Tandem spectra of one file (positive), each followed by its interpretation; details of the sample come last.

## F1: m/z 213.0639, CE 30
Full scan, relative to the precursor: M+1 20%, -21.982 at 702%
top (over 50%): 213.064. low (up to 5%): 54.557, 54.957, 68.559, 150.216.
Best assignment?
Composition C10H10N2NaO2+; not identified further. This ion alone may not settle the call. Observed at 1.5 min.

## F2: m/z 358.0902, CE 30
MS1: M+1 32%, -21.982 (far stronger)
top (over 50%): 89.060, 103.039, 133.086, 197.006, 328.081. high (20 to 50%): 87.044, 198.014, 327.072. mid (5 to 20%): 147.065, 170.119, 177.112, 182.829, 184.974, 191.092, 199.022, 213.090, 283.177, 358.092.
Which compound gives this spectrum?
[M+Na]+ of C16H17NO7; a weak lead is COn1cc(CC2(O)C(=O)OC3C(O)COC32O)c2ccccc21 or something close to it. This ion alone may not settle the call. (p = 0.63). Observed at 1.4 min.
Peaks:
- 358.092 = precursor
- 328.081 = C15H15NNaO6+ loss of CH2O
- 327.072 = C15H14NNaO6+•
- 213.090 = C12H14NaO2+ loss of C4H3NO5
- 199.022 = C6H8NaO6+ loss of C10H9NO
- 197.006 = C6H6NaO6+ loss of C10H11NO
- 147.065 = C6H11O4+
- 133.086 = C6H13O3+
- 103.039 = C4H7O3+
- 89.060 = C4H9O2+
- 87.044 = C4H7O2+

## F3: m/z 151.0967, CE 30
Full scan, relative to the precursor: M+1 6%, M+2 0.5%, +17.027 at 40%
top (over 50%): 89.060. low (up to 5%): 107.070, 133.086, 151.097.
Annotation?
Likely Triethylene glycol, OCCOCCOCCO (C6H14O4, [M+H]+). Class: Organooxygen compounds. (p = 0.73). Observed at 1.4 min.
Peaks:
- 151.097 = precursor
- 89.060 = C4H9O2+ from *CCOCCO
Candidates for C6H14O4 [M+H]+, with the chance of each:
- Triethylene glycol, OCCOCCOCCO (73%)
- none of these (27%)

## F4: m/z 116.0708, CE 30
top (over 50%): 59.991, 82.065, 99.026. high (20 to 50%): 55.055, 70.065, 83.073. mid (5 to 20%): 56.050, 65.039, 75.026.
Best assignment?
Composition C5H10NO2+; not identified further. The spectrum may be mixed. Observed at 1.5 min.

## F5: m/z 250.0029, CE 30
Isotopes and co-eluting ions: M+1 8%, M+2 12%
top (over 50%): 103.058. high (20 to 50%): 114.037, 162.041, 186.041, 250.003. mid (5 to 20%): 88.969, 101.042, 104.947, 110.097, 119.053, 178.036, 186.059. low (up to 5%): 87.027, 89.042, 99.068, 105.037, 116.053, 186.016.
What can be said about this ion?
Tentative composition C8H12NO2S3+. This ion alone may not settle the call. (p = 0.69). Observed at 1.4 min.
Peaks:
- 250.003 = precursor
- 186.059 = C8H12NO2S+ loss of S2
- 186.041 = C8H12NS2+ loss of O2S
- 178.036 = C6H12NOS2+ loss of C2OS
- 162.041 = C6H12NS2+ loss of C2O2S
- 119.053 = C5H11OS+ loss of C3HNOS2
- 114.037 = C5H8NS+ loss of C3H4O2S2
- 110.097 = C7H12N+ loss of CO2S3
- 105.037 = C4H9OS+ loss of C4H3NOS2
- 104.947 = C2HOS2+ loss of C6H11NOS
- 103.058 = C5H11S+ loss of C3HNO2S2
- 101.042 = C5H9S+ loss of C3H3NO2S2
- 89.042 = C4H9S+ loss of C4H3NO2S2
- 88.969 = C2HO2S+ loss of C6H11NS2

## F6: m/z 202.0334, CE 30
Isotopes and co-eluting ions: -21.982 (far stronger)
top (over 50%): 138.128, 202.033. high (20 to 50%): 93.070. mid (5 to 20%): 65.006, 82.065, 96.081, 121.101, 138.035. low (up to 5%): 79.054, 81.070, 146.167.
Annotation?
Composition C6H13NNaOS2+; not identified further. This ion alone may not settle the call. Observed at 1.5 min.

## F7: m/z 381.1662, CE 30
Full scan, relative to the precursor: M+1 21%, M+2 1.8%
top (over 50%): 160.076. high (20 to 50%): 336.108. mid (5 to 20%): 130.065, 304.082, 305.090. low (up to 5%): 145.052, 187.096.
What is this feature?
C18H25N2O7+; most likely C18H24N2O7 as [M+H]+. No structure assigned. (p = 0.74). Observed at 1.3 min.
Peaks:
- 336.108 = C16H18NO7+ loss of C2H7N
- 305.090 = C15H15NO6+•
- 304.082 = C15H14NO6+ loss of C3H11NO
- 187.096 = C9H15O4+ loss of C9H10N2O3
- 160.076 = C10H10NO+
- 130.065 = C9H8N+

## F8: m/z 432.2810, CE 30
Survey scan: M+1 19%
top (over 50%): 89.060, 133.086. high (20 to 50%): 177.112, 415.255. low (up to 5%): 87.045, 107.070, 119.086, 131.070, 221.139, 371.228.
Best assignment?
Likely Nonaethylene glycol, OCCOCCOCCOCCOCCOCCOCCOCCOCCO (C18H38O10, [M+NH4]+). Class: Organooxygen compounds. (p = 0.88). Observed at 1.5 min.
Peaks:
- 415.255 = C18H39O10+ loss of NH3
- 177.112 = C8H17O4+ from *CCOCCOCCOCCO
- 133.086 = C6H13O3+ from *CCOCCOCCO
- 119.086 = C9H11+
- 89.060 = C4H9O2+ from *CCOCCO
- 87.045 = C4H7O2+
Candidates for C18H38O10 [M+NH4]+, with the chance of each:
- Nonaethylene glycol, OCCOCCOCCOCCOCCOCCOCCOCCOCCO (88%)
- none of these (12%)

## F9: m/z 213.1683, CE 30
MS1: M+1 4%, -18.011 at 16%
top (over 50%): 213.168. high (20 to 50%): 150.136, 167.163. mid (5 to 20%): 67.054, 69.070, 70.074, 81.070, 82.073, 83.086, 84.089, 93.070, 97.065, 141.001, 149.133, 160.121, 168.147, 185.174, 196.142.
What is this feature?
Losses from the precursor: NH3 to 196.142, CO to 185.174, CH3NO to 168.147, CH2O2 to 167.163. By mass alone: 83.086 C6H11+, 81.070 C6H9+, 69.070 C5H9+, 67.054 C5H7+. Observed at 1.3 min.

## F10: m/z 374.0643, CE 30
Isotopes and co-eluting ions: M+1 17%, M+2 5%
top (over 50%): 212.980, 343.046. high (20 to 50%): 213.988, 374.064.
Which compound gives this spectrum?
[M+K]+ of C16H17NO7; a weak lead is COn1cc(CC2(O)C(=O)OC3C(O)COC32O)c2ccccc21 or something close to it. This ion alone may not settle the call. (p = 0.63). Observed at 1.3 min.
Peaks:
- 374.064 = precursor
- 343.046 = C15H14KNO6+•
- 212.980 = C6H6KO6+ loss of C10H11NO

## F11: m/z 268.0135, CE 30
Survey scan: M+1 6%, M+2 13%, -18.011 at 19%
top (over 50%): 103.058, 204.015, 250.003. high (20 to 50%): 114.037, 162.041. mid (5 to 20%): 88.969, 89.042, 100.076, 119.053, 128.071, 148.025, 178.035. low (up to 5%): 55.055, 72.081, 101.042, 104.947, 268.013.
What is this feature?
C8H14NO3S3+; most likely C8H13NO3S3 as [M+H]+. No structure assigned. (p = 0.70). Observed at 1.4 min.
Peaks:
- 268.013 = precursor
- 250.003 = C8H12NO2S3+ loss of H2O
- 204.015 = C7H10NO2S2+ loss of CH4OS
- 178.035 = C6H12NOS2+ loss of C2H2O2S
- 162.041 = C6H12NS2+ loss of C2H2O3S
- 148.025 = C5H10NS2+ loss of C3H4O3S
- 128.071 = C6H10NO2+ loss of C2H4OS3
- 119.053 = C5H11OS+ loss of C3H3NO2S2
- 114.037 = C5H8NS+ loss of C3H6O3S2
- 103.058 = C5H11S+ loss of C3H3NO3S2
- 100.076 = C5H10NO+ loss of C3H4O2S3
- 89.042 = C4H9S+ loss of C4H5NO3S2
- 88.969 = C2HO2S+ loss of C6H13NOS2

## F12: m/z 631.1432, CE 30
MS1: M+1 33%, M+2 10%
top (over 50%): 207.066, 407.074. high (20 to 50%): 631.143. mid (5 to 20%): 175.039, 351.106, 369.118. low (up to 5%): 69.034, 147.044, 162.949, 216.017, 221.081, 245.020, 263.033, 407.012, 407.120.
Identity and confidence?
[M+K]+ of C28H32O14; a weak lead is Disinapoyl Hexoside, COc1cc(C=CC(=O)OC2OC(CO)C(O)C(O)C2OC(=O)C=Cc2cc(OC)c(O)c(OC)c2)cc(OC)c1O or something close to it. Class: Cinnamic acids and derivatives. (p = 0.50). Observed at 1.4 min.
Peaks:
- 631.143 = precursor
- 407.074 = C17H20KO9+
- 369.118 = C17H21O9+
- 351.106 = C12H24KO9+
- 207.066 = C11H11O4+
- 175.039 = C10H7O3+
Candidates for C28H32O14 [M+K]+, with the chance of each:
- Disinapoyl Hexoside, COc1cc(C=CC(=O)OC2OC(CO)C(O)C(O)C2OC(=O)C=Cc2cc(OC)c(O)c(OC)c2)cc(OC)c1O (50%)
- COc1cc(C=CC(=O)OC2OC(CO)C(O)C(OC(=O)C=Cc3cc(OC)c(O)c(OC)c3)C2O)cc(OC)c1O (9%)
- COc1cc(C=CC(=O)OCC2OC(OC(=O)C=Cc3cc(OC)c(O)c(OC)c3)C(O)C(O)C2O)cc(OC)c1O (4%)
- none of these (37%)

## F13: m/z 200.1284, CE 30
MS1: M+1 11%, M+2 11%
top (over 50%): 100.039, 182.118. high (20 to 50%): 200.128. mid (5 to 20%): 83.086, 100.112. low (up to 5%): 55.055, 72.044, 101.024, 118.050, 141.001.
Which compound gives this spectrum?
Likely 4-(cyclohexylamino)-4-oxobutanoic acid, O=C(O)CCC(=O)NC1CCCCC1 (C10H17NO3, [M+H]+). Class: Fatty Acyls. (p = 0.72). Observed at 1.3 min.
Peaks:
- 200.128 = precursor
- 182.118 = C10H16NO2+ loss of H2O
- 118.050 = C4H8NO3+ from *NC(=O)CCC(=O)O
- 100.112 = C6H14N+ from *NC1CCCCC1
- 100.039 = C4H6NO2+ loss of C6H12O
- 83.086 = C6H11+ from *C1CCCCC1
Candidates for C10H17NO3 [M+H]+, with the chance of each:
- 4-(cyclohexylamino)-4-oxobutanoic acid, O=C(O)CCC(=O)NC1CCCCC1 (72%)
- none of these (28%)

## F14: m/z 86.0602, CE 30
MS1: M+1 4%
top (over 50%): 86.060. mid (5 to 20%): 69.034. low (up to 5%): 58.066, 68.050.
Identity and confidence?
[M+H]+ of C4H7NO; a weak lead is 2-Pyrrolidinone, OC1=NCCC1 or something close to it. (p = 0.67). Observed at 1.4 min.
Peaks:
- 86.060 = precursor
- 69.034 = C4H5O+ loss of NH3
- 68.050 = C4H6N+ loss of H2O
- 58.066 = C3H8N+ loss of CO
Candidates, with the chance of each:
- 2-Pyrrolidinone, OC1=NCCC1 as [M+H]+ (33%)
- gamma-Aminobutyric acid, NCCCC(=O)O as [M+H-H2O]+ (5%)
- none of these (62%)

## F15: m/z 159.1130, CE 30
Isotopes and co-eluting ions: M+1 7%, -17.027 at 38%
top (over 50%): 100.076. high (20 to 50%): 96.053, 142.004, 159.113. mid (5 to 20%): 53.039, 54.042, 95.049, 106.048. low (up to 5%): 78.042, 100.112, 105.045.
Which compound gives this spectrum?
C7H15N2O2+; most likely C7H14N2O2 as [M+H]+. No structure assigned. (p = 0.71). Observed at 1.4 min.
Peaks:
- 159.113 = precursor
- 100.076 = C5H10NO+ loss of C2H5NO
- 95.049 = C6H7O+ loss of CH8N2O
- 53.039 = C4H5+ loss of C3H10N2O2
Candidates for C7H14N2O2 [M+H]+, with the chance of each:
- 3-morpholin-4-ylpropanamide, NC(=O)CCN1CCOCC1 (44%)
- none of these (56%)

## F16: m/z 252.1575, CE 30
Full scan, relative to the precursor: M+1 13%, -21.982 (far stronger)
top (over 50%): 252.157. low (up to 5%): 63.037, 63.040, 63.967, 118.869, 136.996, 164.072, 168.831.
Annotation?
Composition C12H23NNaO3+; not identified further. This ion alone may not settle the call. Observed at 1.3 min.

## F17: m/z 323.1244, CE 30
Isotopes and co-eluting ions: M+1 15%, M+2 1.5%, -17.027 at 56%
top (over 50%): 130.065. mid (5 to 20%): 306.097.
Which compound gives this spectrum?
Composition C15H19N2O6+; not identified further. (p = 0.99). Observed at 1.4 min.
Peaks:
- 306.097 = C15H16NO6+ loss of NH3
- 130.065 = C9H8N+ loss of C6H11NO6
Candidates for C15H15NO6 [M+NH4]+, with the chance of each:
- O=C1OC2C(O)COC2(O)C1(O)Cc1c[nH]c2ccccc12 (18%)
- O=C1OC2C(O)COC2(OCc2c[nH]c3ccccc23)C1O (6%)
- none of these (76%)

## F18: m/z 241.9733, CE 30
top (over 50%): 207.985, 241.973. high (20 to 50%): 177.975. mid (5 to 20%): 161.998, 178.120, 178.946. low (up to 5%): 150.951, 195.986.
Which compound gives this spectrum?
Reads as inorganic or metal-containing ion. (p = 0.80). Observed at 1.5 min.

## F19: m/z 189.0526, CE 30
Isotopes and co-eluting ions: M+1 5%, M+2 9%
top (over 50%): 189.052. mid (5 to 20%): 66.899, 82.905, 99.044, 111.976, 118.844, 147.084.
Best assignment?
Composition C6H14KO4+; not identified further. This ion alone may not settle the call. Observed at 1.5 min.

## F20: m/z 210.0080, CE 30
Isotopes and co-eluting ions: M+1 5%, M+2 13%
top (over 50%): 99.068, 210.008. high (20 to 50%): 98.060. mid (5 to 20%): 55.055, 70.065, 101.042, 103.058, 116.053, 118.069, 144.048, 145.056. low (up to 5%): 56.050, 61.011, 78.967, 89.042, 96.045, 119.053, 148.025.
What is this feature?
By mass alone: 70.065 C4H8N+, 55.055 C4H7+. Observed at 1.4 min.

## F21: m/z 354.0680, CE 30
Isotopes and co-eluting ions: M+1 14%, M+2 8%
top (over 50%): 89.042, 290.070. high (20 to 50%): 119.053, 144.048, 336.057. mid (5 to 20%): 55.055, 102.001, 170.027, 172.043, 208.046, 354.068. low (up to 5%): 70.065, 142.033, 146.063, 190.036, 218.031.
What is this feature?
Losses from the precursor: H2O to 336.057. By mass alone: 55.055 C4H7+. Candidate ion formulas, none certain: C15H17ClN3O3S+ (86% of fragment height); C12H20NO7S2+ (97% of fragment height). Observed at 1.4 min.

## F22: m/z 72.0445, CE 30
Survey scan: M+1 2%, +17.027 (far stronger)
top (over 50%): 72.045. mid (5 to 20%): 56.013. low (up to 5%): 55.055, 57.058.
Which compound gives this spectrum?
C3H6NO+; most likely C3H5NO as [M+H]+. No structure assigned. (p = 0.92). Observed at 1.5 min.
Peaks:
- 72.045 = precursor
- 56.013 = C2H2NO+ loss of CH4
Candidates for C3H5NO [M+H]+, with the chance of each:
- Ethyl isocyanate, CCN=C=O (29%)
- none of these (71%)

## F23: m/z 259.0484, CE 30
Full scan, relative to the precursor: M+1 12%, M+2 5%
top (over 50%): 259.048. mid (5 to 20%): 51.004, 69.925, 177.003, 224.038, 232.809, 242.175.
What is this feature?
Composition C11H12KN2O3+; not identified further. This ion alone may not settle the call. Observed at 1.5 min.

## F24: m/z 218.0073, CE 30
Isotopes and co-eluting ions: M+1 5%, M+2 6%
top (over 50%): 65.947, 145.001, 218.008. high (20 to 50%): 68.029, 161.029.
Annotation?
Composition C6H13KNOS2+; not identified further. This ion alone may not settle the call. Observed at 1.5 min.

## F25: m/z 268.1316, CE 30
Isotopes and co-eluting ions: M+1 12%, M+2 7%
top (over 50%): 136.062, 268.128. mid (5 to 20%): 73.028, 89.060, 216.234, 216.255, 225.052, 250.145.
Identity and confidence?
By mass alone: 136.062 C5H6N5+, 89.060 C4H9O2+, 73.028 C3H5O2+. Often a marker: 136.062 (protonated adenine), 89.060 (polyethylene glycol unit); isomers are possible. Observed at 1.3 min.

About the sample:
Sample origin: Arabidopsis thaliana
Mass spectrometer: Thermo Q Exactive HF hybrid Orbitrap
Method: HILIC amide, positive mode
Material: plant tissue
Dataset: Arabidopsis Nit1 knockout metabolomics
Repository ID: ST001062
